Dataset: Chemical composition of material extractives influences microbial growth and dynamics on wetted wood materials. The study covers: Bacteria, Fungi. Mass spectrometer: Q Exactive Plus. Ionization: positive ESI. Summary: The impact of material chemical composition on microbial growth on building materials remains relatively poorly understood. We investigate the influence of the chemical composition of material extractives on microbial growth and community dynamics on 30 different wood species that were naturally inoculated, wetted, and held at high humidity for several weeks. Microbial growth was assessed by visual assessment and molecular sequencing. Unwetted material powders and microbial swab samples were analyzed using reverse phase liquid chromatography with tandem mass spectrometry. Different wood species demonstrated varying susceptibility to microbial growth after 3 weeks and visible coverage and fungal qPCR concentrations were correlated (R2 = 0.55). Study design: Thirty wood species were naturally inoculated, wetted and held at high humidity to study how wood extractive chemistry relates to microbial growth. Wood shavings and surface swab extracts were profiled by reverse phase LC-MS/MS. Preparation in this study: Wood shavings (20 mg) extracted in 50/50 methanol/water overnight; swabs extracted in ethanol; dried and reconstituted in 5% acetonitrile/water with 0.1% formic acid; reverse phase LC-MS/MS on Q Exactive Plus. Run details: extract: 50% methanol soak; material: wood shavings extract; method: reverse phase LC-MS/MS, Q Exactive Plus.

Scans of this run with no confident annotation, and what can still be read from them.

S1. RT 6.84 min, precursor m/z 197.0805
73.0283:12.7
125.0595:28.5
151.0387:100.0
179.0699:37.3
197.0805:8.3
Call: [M+H]+ of C10H12O4; best candidate, uncertain: beta-Hydroxypropiovanillone, COc1cc(C(=O)CCO)ccc1O. Likely class: Organooxygen compounds.
Fragment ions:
197.0805: C10H13O4+ precursor
179.0699: C10H11O3+
151.0387: C8H7O3+
125.0595: C7H9O2+
73.0283: C3H5O2+
Structure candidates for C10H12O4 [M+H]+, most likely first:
58% beta-Hydroxypropiovanillone, COc1cc(C(=O)CCO)ccc1O
3% 3-hydroxy-1-(3-hydroxy-4-methoxyphenyl)propan-1-one, COc1ccc(C(=O)CCO)cc1O
39% other

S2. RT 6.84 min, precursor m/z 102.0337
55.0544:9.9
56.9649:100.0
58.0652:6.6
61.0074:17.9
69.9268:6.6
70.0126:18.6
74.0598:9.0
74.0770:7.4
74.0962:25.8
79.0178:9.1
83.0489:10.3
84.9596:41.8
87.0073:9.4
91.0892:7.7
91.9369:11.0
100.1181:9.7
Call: No annotation.

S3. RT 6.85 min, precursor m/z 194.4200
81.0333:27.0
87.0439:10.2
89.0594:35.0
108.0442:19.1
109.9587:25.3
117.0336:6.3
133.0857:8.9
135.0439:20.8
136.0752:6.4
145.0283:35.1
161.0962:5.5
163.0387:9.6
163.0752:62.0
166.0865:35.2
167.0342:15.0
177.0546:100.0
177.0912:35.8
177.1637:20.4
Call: Unknown.

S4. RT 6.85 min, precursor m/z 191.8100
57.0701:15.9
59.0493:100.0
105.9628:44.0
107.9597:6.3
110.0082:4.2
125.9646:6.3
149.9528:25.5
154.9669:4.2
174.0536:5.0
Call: Unknown.

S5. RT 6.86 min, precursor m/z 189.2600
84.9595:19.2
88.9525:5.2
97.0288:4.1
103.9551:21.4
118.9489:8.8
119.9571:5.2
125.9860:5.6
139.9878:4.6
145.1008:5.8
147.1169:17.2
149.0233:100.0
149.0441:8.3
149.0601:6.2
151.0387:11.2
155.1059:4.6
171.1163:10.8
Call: No confident match or formula.

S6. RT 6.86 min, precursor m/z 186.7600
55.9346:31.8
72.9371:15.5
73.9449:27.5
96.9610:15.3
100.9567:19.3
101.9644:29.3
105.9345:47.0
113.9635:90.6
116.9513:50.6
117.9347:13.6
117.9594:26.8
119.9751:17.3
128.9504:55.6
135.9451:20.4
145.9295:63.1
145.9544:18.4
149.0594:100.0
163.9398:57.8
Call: Likely inorganic or metal-containing ion.

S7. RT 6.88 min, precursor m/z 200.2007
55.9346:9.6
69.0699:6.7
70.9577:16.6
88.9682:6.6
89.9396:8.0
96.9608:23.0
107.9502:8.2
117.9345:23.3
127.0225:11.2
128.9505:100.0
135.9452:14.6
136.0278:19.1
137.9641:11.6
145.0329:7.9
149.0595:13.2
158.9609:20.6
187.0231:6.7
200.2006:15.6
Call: Ion formula probably C12H26NO+. This spectrum alone may not be enough to confirm it. Much of the strong signal is not assigned to this ion.

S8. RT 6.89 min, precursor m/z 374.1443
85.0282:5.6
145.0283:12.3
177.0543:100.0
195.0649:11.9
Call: [M+NH4]+ of C16H20O9; a weak lead is COc1cc(C=CC(=O)O)ccc1OC1OC(CO)C(O)C(O)C1O or something close to it. Likely class: Organooxygen compounds.
Fragment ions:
195.0649: C10H11O4+
177.0543: C10H9O3+
145.0283: C9H5O2+
85.0282: C4H5O2+
Structure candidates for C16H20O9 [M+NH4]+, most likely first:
60% COc1cc(C=CC(=O)O)ccc1OC1OC(CO)C(O)C(O)C1O
12% Feruloyl Hexoside, COc1cc(C=CC(=O)OC2OC(CO)C(O)C(O)C2O)ccc1O
28% other

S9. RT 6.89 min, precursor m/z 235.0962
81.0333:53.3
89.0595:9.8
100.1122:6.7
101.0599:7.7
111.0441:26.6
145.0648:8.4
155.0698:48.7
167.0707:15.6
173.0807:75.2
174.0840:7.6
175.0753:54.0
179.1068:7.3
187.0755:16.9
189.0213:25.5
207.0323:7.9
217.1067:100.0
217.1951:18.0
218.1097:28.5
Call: Likely formula C13H14O4 ([M+H]+, ion C13H15O4+).

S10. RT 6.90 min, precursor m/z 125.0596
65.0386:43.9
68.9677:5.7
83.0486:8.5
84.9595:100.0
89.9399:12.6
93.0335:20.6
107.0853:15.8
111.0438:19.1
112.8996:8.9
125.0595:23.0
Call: Ion formula C7H9O2+; adduct and structure open. Possibly formed in the source. Much of the strong signal is not assigned to this ion.

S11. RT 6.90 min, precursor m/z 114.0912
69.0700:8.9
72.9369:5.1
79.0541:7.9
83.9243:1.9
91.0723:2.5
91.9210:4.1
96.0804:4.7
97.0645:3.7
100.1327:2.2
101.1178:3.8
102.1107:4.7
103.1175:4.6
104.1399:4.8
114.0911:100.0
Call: Likely formula C6H11NO ([M+H]+, ion C6H12NO+).

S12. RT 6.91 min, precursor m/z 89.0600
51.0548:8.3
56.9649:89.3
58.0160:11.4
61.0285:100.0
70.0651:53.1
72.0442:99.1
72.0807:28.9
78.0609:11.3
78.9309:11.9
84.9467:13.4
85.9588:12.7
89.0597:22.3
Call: Mass differences fit C2H4 to 61.0285. By mass alone: 61.0285 C2H5O2+.

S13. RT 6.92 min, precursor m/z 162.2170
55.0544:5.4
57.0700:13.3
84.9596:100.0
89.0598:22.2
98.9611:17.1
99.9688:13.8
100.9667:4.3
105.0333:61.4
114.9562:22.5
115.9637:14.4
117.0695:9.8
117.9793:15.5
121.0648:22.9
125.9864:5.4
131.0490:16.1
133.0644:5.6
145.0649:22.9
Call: No annotation.

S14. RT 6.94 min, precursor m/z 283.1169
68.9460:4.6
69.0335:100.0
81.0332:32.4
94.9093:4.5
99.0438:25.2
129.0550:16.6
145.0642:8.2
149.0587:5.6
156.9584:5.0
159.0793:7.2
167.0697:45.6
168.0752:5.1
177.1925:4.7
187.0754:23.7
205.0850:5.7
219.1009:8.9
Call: Likely formula C14H18O6 ([M+H]+, ion C14H19O6+).
Fragment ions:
219.1009: C13H15O3+
205.0850: C12H13O3+
187.0754: C12H11O2+
167.0697: C9H11O3+
159.0793: C11H11O+
149.0587: C9H9O2+
145.0642: C10H9O+
129.0550: C6H9O3+
99.0438: C5H7O2+
81.0332: C5H5O+
69.0335: C4H5O+
Structure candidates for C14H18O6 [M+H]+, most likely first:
43% COc1cc(C2OCC3C(O)OCC23)cc(OC)c1O
57% other

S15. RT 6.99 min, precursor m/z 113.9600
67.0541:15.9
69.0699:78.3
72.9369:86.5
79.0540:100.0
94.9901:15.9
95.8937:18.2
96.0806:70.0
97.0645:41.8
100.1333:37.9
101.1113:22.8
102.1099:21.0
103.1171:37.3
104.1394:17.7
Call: Not annotated.

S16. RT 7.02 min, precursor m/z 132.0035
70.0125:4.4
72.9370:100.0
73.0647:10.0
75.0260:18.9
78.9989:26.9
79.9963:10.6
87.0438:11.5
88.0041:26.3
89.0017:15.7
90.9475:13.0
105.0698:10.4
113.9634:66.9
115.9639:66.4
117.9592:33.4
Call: No annotation.

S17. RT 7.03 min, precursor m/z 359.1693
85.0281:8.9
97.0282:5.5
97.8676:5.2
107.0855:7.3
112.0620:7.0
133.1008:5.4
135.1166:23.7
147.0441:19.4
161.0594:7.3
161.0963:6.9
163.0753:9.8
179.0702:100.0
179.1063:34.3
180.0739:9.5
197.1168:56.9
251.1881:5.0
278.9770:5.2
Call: Ion formula probably C17H27O8+. A better scan would help confirm this.
Fragment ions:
197.1168: C11H17O3+
179.1063: C11H15O2+
179.0702: C10H11O3+
163.0753: C10H11O2+
161.0963: C11H13O+
161.0594: C10H9O2+
147.0441: C9H7O2+
135.1166: C10H15+
133.1008: C10H13+
107.0855: C8H11+
97.0282: C5H5O2+
85.0281: C4H5O2+
Structure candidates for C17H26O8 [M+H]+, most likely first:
38% CC1(C)CC(OC2OC(CO)C(O)C(O)C2O)CC2(C)OC(=O)C=C12
62% other

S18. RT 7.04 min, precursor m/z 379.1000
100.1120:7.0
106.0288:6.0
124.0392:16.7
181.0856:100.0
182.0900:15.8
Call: [M+Na]+ of C16H20O9; a weak lead is COc1cc(C=CC(=O)O)ccc1OC1OC(CO)C(O)C(O)C1O or something close to it. Likely class: Organooxygen compounds. Another ion of the same compound would help confirm this.
Fragment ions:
181.0856: C10H13O3+

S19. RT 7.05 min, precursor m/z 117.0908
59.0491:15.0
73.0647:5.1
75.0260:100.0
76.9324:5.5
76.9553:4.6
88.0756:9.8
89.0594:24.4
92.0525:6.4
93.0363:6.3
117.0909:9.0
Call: Ion formula C6H13O2+; adduct and structure open. A better scan would help confirm this. Much of the strong signal is not assigned to this ion.

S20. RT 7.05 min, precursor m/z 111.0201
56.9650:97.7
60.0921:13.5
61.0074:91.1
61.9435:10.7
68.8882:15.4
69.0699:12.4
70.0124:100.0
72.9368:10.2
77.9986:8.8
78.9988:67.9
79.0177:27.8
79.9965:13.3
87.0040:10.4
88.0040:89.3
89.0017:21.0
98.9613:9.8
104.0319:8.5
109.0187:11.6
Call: Not annotated.

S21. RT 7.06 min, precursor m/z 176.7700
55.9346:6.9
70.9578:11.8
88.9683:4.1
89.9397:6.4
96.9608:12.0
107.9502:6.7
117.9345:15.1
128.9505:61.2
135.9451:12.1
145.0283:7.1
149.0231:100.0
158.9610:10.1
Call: Likely inorganic or metal-containing ion.

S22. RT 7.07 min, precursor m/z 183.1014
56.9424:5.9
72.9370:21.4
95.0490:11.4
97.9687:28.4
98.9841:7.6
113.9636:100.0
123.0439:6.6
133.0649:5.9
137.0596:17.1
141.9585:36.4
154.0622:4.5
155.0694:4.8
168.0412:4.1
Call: Ion formula probably C10H15O3+. Much of the strong signal is not assigned to this ion.

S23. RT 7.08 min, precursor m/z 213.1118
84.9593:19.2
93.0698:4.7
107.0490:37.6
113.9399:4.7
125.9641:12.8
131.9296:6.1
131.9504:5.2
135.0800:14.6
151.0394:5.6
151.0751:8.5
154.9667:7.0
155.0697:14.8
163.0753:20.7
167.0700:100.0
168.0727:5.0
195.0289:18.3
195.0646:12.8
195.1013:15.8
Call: Likely formula C11H16O4 ([M+H]+, ion C11H17O4+).
Fragment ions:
195.1013: C11H15O3+
167.0700: C9H11O3+
163.0753: C10H11O2+
155.0697: C8H11O3+
151.0751: C9H11O2+
151.0394: C8H7O3+
135.0800: C9H11O+
107.0490: C7H7O+
93.0698: C7H9+
Structure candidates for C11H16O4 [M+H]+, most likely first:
14% 4-(3-hydroxypropyl)-2,6-dimethoxyphenol, COc1cc(CCCO)cc(OC)c1O
9% Xylapyrone C, COc1cc(CCCCCO)oc(=O)c1
77% other

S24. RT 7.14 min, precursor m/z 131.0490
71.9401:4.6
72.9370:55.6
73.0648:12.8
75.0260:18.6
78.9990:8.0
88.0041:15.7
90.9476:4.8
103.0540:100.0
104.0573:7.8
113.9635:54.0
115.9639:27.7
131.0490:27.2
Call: Ion formula probably C9H7O+. Possibly formed in the source. Much of the strong signal is not assigned to this ion.

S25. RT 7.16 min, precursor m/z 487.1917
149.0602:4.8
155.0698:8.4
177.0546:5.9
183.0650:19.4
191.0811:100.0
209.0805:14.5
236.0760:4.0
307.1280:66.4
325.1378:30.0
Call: Likely formula C21H30N2O11 ([M+H]+, ion C21H31N2O11+).
Fragment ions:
325.1378: C15H21N2O6+
307.1280: C15H19N2O5+
236.0760: C8H14NO7+
209.0805: C11H13O4+
191.0811: C10H11N2O2+
183.0650: C9H11O4+
177.0546: C10H9O3+
155.0698: C8H11O3+
149.0602: C9H9O2+
